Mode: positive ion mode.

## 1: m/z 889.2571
• 611.148 → 4
• 450.110 → 5
• 449.107 → 31 C21H21O11+
• 289.057 → 3
• 288.056 → 21
• 287.055 → 100 C15H11O6+
• 213.127 → 5 C15H17O+
• 207.135 → 5
• 163.037 → 3
Tentatively CC1OC(OCC2OC(Oc3c(-c4ccc(O)cc4)oc4cc(OC5OC(CO)C(O)C(O)C5O)cc(O)c4c3=O)C(OC3OCC(O)C(O)C3O)C(O)C2O)C(O)C(O)C1O or a related isomer (C38H48O24, [M+H]+). Class: Flavonoids. Eluted at 135 s.

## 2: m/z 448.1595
• 448.162 → 16 C22H26NO9+ (precursor)
• 328.119 → 7 C18H18NO5+
• 287.112 → 15
• 286.106 → 100 C16H16NO4+
• 285.120 → 13
• 284.125 → 5
• 271.086 → 9
• 199.177 → 6
• 177.054 → 25
• 147.044 → 9 C9H7O2+
• 145.028 → 8 C9H5O2+
Tentative composition C22H26NO9+. Another ion of the same compound would help confirm this. Eluted at 140 s.

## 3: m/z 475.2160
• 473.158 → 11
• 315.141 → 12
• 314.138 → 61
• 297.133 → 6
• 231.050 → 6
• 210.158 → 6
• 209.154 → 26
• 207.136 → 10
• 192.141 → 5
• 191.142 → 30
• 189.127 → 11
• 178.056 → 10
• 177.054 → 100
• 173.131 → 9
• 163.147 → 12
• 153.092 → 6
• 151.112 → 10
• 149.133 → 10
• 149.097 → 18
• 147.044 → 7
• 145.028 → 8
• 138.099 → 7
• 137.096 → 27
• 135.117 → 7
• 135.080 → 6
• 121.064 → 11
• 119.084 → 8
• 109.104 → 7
Reads as metal adduct ion. Eluted at 172 s.

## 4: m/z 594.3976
• 594.398 → 54 C33H56NO8+ (precursor)
• 592.381 → 52
• 591.369 → 6
• 578.393 → 12
• 577.388 → 43
• 576.388 → 100 C33H54NO7+ (H2O lost)
• 575.372 → 4
• 574.372 → 8
• 547.359 → 9
• 519.326 → 4
• 436.273 → 9 C24H38NO6+
• 435.273 → 21 C25H39O6+
• 288.058 → 9
• 287.054 → 74 C15H11O6+
• 273.221 → 7 C19H29O+
• 269.188 → 3
• 256.213 → 7
• 255.210 → 37 C19H27+
• 253.193 → 6
• 251.178 → 3
• 161.132 → 7 C12H17+
• 149.097 → 4 C10H13O+
• 147.115 → 6
• 145.100 → 4 C11H13+
• 131.085 → 5 C10H11+
• 119.086 → 3
• 109.100 → 5 C8H13+
• 107.086 → 5 C8H11+
Tentative composition C33H56NO8+. Class: Steroids and steroid derivatives. Eluted at 186 s.

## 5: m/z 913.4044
• 911.454 → 7
• 481.199 → 10
• 458.361 → 21
• 457.160 → 8 C35H21O+
• 315.052 → 8 C16H11O7+
• 305.054 → 8
• 304.052 → 20
• 303.050 → 75 C15H11O7+
• 249.110 → 6
• 212.170 → 13
• 211.168 → 100 C13H23O2+
• 209.154 → 32 C13H21O2+
• 193.158 → 34 C13H21O+
• 191.142 → 40
• 191.072 → 6
• 175.146 → 26
• 165.166 → 6
• 163.114 → 7
• 151.147 → 6
• 151.110 → 10
• 149.096 → 6 C10H13O+
• 137.096 → 22 C9H13O+
• 135.117 → 16 C10H15+
• 133.100 → 34 C10H13+
• 131.084 → 11
• 127.036 → 8
• 121.101 → 10 C9H13+
• 109.100 → 12
Composition C44H65O20+; not identified further. A better scan would help confirm this. Eluted at 197 s.
Chance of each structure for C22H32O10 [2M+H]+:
0.16 CC1=CC(=O)CC(C)(C)C1C=CC(C)OC1OC(COC(=O)CC(=O)O)C(O)C(O)C1O (in silico)
0.84 none of these

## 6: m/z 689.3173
• 689.316 → 100 C37H45N4O9+ (precursor)
• 672.299 → 4
• 671.304 → 5 C37H43N4O8+ (H2O lost)
• 662.328 → 4
• 661.325 → 7 C36H45N4O8+ (CO lost)
• 553.266 → 3 C29H37N4O7+
• 471.226 → 4
• 470.229 → 7 C25H32N3O6+
• 453.195 → 5
• 423.077 → 5
• 397.302 → 3
• 383.187 → 2
• 382.125 → 3 C16H20N3O8+
• 374.186 → 2 C23H24N3O2+
• 363.058 → 3
• 292.172 → 3
• 291.170 → 7 C16H23N2O3+
• 263.175 → 4 C15H23N2O2+
• 222.110 → 11
• 220.095 → 12
• 201.009 → 2
• 192.100 → 3
• 191.069 → 5 C9H9N3O2+•
• 155.118 → 5 C8H15N2O+
• 151.038 → 2 C6H5N3O2+•
• 147.117 → 3 C11H15+
Tentative composition C37H45N4O9+. Eluted at 200 s.

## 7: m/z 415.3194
• 357.276 → 8
• 331.216 → 6
• 274.223 → 15
• 273.220 → 100 C19H29O+
• 256.213 → 8
• 255.209 → 33
• 161.132 → 24 C12H17+
• 159.115 → 6
• 151.112 → 6 C10H15O+
• 147.118 → 10 C11H15+
• 145.098 → 6
• 123.081 → 5 C8H11O+
C27H43O3+; most likely C27H42O3 as [M+H]+. No structure assigned. Eluted at 259 s.
Chance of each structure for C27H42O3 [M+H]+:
0.08 CC1COC23OC4CC5C6CCC7CC(O)CCC7(C)C6CCC5(C)C4C2(C)C3C1
0.07 CC1C=CC2(OC1)OC1CC3C4CCC5CC(O)CCC5(C)C4CCC3(C)C1C2C (in silico)
0.85 none of these

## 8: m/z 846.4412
• 438.195 → 4
• 437.193 → 93 C33H25O+
• 416.212 → 8
• 415.210 → 42 C24H31O6+
• 391.114 → 2
• 367.146 → 7
• 300.111 → 10
• 282.143 → 4
• 281.139 → 18 C15H21O5+
• 242.080 → 3
• 236.089 → 2
• 233.077 → 10
• 211.057 → 2
• 166.038 → 4
• 148.071 → 2
• 147.065 → 7 C6H11O4+
• 136.083 → 9
• 135.080 → 74 C9H11O+
• 133.065 → 3
• 129.056 → 8 C6H9O3+
• 120.089 → 11
• 119.086 → 100 C9H11+
• 117.070 → 3
• 111.044 → 4 C6H7O2+
• 107.087 → 6 C8H11+
• 103.054 → 2
Tentative composition C48H64NO12+. Another ion of the same compound would help confirm this. Eluted at 308 s.

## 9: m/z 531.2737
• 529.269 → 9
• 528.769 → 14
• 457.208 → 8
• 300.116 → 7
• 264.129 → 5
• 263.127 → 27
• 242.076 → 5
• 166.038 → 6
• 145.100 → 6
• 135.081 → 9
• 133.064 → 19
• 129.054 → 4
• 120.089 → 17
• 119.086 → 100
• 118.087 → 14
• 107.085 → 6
Small ions: 135.081 C9H11O+, 119.086 C9H11+, 118.087 C5H12NO2+, 107.085 C8H11+. Eluted at 309 s.

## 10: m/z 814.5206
• 422.236 → 4
• 421.232 → 100
• 401.254 → 3
• 400.255 → 11
• 399.250 → 49 C18H40O7P+
• 321.143 → 32
• 300.167 → 7
• 299.161 → 48 C12H28O6P+ (*OP(=O)(OCCOCCCC)OCCOCCCC)
• 243.103 → 5 C15H15O3+
• 221.056 → 8 C8H14O5P+
• 203.045 → 4
• 200.079 → 4
• 199.073 → 45 C6H16O5P+
• 146.983 → 9
• 143.010 → 5 C2H8O5P+
• 141.086 → 4
• 101.096 → 3
Likely Tri(butoxyethyl)phosphate, CCCCOCCOP(=O)(OCCOCCCC)OCCOCCCC (C18H39O7P, [2M+NH4]+). Class: Organic phosphoric acids and derivatives. Another ion of the same compound would help confirm this. Eluted at 362 s.

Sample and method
Sample origin: Solanum lycopersicum
Mass spectrometer: maXis
Material: petiole
Method: maXis QTOF, C18, positive mode
Study: 3D Nightshade MaXis
Repository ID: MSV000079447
